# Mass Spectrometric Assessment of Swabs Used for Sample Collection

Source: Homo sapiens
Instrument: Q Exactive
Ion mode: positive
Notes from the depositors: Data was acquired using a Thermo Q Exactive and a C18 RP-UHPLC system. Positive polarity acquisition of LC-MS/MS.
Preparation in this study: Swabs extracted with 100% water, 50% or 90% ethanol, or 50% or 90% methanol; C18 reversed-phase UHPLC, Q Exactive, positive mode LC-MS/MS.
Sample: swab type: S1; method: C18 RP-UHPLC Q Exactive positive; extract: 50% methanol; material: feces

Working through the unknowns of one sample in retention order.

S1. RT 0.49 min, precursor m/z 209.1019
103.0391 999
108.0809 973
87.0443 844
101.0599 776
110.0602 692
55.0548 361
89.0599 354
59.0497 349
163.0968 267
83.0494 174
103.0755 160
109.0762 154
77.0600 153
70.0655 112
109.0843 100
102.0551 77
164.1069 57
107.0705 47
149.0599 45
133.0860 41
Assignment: Precursor loses CH2O2 to 163.0968, C5H8O4 to 77.0600. By mass alone: 108.0809 C7H10N+, 103.0391 C4H7O3+, 87.0443 C4H7O2+.

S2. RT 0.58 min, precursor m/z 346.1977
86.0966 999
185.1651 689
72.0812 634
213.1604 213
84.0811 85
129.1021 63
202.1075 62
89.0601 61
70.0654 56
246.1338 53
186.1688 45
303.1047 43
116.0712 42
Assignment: Tentatively Leu-Asp-Val, CC(C)CC(N)C(=O)NC(CC(=O)O)C(=O)NC(C(=O)O)C(C)C or a related isomer (C15H27N3O6, [M+H]+).

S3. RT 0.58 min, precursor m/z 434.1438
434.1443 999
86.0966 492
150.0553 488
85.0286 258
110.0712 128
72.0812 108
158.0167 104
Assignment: By mass alone: 110.0712 C5H8N3+, 86.0966 C5H12N+, 85.0286 C4H5O2+. Often a marker: 110.0712 (histidine immonium), 86.0966 (leucine or isoleucine immonium); isomers are possible. Tentative formulas, best first: C15H25N5O8P+ (100% of fragment height).

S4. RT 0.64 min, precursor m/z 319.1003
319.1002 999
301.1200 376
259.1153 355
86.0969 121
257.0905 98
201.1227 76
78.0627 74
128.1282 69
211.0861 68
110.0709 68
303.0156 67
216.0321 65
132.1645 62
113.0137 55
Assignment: By mass alone: 110.0709 C5H8N3+, 86.0969 C5H12N+. Often a marker: 110.0709 (histidine immonium), 86.0969 (leucine or isoleucine immonium); isomers are possible.

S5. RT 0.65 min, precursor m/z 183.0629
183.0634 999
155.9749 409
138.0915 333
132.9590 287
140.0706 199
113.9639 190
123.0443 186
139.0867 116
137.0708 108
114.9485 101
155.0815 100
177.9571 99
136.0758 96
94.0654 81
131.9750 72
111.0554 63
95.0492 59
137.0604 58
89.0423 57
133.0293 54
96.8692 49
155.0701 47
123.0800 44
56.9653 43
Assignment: By mass alone: 137.0708 C7H9N2O+, 111.0554 C5H7N2O+.

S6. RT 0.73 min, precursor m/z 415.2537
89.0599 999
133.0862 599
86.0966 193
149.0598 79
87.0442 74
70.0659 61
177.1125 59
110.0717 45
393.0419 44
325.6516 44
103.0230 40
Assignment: By mass alone: 89.0599 C4H9O2+, 87.0442 C4H7O2+, 86.0966 C5H12N+. Often a marker: 89.0599 (polyethylene glycol unit), 86.0966 (leucine or isoleucine immonium); isomers are possible.

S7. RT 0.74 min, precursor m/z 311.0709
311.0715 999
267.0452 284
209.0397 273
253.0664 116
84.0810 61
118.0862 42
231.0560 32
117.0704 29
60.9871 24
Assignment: By mass alone: 117.0704 C9H9+, 84.0810 C5H10N+. Often a marker: 84.0810 (lysine or pipecolate immonium); isomers are possible. Tentative formulas, best first: C14H17ClN2O2P+ (86% of fragment height).

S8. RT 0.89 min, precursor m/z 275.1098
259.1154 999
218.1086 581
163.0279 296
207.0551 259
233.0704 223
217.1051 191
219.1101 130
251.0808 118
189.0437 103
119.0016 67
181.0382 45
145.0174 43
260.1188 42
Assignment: Reads as metal adduct ion.

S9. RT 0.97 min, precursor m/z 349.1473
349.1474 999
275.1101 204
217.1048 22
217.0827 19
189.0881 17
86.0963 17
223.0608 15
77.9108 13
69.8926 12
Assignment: Precursor loses C5H8O4 to 217.1048. By mass alone: 86.0963 C5H12N+. Tentative formulas, best first: C13H26NaO9+ (64% of fragment height).

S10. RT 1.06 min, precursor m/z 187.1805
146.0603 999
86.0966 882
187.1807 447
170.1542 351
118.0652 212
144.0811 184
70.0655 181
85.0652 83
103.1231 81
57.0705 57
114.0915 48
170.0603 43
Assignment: Precursor loses NH3 to 170.1542. Ion C10H23N2O+, likely [M+H]+ of C10H22N2O; structure open.
Candidates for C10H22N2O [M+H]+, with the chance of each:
0.08 C5:0 Cadaverine, CCCCC(=O)NCCCCCN (in silico)
0.04 N-(5-aminopentyl)-3-methylbutanamide, CC(C)CC(=O)NCCCCCN (in silico)
0.88 other

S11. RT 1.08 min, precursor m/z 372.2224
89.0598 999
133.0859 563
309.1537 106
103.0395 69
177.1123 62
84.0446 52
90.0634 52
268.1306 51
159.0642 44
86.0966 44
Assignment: By mass alone: 103.0395 C4H7O3+, 89.0598 C4H9O2+, 84.0446 C4H6NO+. Often a marker: 89.0598 (polyethylene glycol unit); isomers are possible. Tentative formulas, best first: C15H34NO9+ (88% of fragment height).

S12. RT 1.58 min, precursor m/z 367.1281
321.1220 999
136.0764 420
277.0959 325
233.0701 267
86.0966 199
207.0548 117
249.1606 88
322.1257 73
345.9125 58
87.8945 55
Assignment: Precursor loses CH2O2 to 321.1220. By mass alone: 136.0764 C8H10NO+, 86.0966 C5H12N+. Often a marker: 136.0764 (tyrosine immonium), 86.0966 (leucine or isoleucine immonium); isomers are possible. Tentative formulas, best first: C12H23N4O7S+ (77% of fragment height).

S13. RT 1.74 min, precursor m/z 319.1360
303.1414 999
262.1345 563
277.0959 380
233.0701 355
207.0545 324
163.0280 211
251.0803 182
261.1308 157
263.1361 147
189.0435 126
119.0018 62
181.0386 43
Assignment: Composition C12H24NaO8+; not identified further. This ion alone may not settle the call. Much of the strong signal is not assigned to this ion.

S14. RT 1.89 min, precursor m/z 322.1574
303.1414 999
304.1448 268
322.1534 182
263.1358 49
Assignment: Tentative formulas, best first: C16H24N3O2S+ (50% of fragment height).

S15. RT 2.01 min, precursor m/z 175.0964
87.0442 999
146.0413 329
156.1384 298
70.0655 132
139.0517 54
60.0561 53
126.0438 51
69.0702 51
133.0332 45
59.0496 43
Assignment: By mass alone: 87.0442 C4H7O2+, 70.0655 C4H8N+, 69.0702 C5H9+.

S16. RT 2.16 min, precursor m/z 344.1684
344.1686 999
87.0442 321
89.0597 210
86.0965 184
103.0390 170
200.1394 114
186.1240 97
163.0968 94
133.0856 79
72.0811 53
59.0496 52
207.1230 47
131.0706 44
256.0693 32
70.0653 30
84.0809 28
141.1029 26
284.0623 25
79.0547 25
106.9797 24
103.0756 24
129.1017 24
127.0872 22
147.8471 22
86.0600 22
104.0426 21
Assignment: By mass alone: 89.0597 C4H9O2+, 87.0442 C4H7O2+, 86.0965 C5H12N+. Often a marker: 89.0597 (polyethylene glycol unit), 86.0965 (leucine or isoleucine immonium); isomers are possible.

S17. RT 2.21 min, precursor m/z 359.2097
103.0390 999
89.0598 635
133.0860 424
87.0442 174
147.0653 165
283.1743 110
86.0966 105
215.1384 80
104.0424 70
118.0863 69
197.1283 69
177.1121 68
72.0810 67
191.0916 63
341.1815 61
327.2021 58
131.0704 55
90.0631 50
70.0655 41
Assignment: By mass alone: 103.0390 C4H7O3+, 89.0598 C4H9O2+, 87.0442 C4H7O2+. Often a marker: 89.0598 (polyethylene glycol unit); isomers are possible.

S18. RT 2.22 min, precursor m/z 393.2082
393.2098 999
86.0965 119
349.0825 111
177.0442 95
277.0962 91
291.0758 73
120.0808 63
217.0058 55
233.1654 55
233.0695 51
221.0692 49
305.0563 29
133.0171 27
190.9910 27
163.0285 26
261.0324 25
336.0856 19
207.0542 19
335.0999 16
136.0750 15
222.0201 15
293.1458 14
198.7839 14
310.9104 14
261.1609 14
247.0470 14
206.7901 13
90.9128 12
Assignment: By mass alone: 120.0808 C8H10N+, 86.0965 C5H12N+. Often a marker: 120.0808 (phenylalanine immonium), 86.0965 (leucine or isoleucine immonium); isomers are possible.

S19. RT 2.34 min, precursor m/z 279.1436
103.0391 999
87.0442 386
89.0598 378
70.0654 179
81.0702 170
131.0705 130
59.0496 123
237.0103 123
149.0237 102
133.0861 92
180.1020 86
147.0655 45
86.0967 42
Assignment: By mass alone: 103.0391 C4H7O3+, 89.0598 C4H9O2+, 87.0442 C4H7O2+. Often a marker: 89.0598 (polyethylene glycol unit); isomers are possible.
